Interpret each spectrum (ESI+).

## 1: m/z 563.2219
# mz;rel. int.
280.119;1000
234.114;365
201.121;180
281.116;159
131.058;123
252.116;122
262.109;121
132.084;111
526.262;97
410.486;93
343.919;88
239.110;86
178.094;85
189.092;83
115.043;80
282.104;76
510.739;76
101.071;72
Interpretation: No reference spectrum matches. No formula scored well. By mass alone: 101.071 C4H9N2O+. Retention time: 91 s.

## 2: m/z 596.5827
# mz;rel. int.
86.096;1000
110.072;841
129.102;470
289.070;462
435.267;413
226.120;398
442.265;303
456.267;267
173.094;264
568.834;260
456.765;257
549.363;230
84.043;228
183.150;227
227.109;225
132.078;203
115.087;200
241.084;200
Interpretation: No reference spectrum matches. No formula scored well. By mass alone: 129.102 C6H13N2O+, 115.087 C5H11N2O+, 86.096 C5H12N+. Retention time: 157 s.

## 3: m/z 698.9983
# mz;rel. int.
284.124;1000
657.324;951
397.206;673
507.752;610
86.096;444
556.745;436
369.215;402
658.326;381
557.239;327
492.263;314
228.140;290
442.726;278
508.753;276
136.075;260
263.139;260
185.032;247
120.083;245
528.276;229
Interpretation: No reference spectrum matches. No formula scored well. By mass alone: 86.096 C5H12N+. Retention time: 160 s.

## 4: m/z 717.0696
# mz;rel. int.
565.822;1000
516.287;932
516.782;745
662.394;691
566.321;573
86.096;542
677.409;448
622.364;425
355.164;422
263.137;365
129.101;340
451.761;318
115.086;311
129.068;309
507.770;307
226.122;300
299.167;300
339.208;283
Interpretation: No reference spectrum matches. No formula scored well. By mass alone: 115.086 C5H11N2O+, 86.096 C5H12N+. Retention time: 162 s.

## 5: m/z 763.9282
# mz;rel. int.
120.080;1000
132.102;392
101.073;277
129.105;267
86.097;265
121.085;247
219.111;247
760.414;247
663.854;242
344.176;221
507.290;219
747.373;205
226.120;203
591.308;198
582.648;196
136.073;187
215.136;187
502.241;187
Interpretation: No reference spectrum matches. No formula scored well. By mass alone: 132.102 C6H14NO2+, 120.080 C8H10N+, 86.097 C5H12N+. Retention time: 166 s.

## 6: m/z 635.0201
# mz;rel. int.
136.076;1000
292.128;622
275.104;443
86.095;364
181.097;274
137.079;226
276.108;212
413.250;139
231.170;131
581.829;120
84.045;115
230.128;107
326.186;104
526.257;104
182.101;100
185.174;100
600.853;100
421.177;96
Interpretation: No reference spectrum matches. No formula scored well. By mass alone: 136.076 C8H10NO+, 84.045 C4H6NO+. Retention time: 202 s.

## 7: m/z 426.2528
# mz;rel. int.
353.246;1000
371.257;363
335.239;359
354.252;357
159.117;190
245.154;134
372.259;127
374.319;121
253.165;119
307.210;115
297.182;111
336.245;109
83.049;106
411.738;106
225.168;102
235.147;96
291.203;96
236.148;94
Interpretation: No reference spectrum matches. No formula scored well. By mass alone: 159.117 C12H15+, 83.049 C5H7O+. Retention time: 267 s.

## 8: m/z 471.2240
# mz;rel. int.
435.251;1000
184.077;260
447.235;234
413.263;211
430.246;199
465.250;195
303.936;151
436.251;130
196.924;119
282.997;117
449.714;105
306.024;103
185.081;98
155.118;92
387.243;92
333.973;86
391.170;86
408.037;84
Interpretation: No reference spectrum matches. No formula scored well. By mass alone: 155.118 C8H15N2O+. Retention time: 331 s.

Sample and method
Source: Flavonifractor plautii
Mass spectrometer: maXis
Method: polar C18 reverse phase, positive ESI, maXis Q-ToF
Material: bacterial culture
Strain: Clostridium orbiscindens 1_3_50AFAA
Time: 72 h anaerobic incubation
Extract: methanol
Medium: fecal culture medium with bile salts
Data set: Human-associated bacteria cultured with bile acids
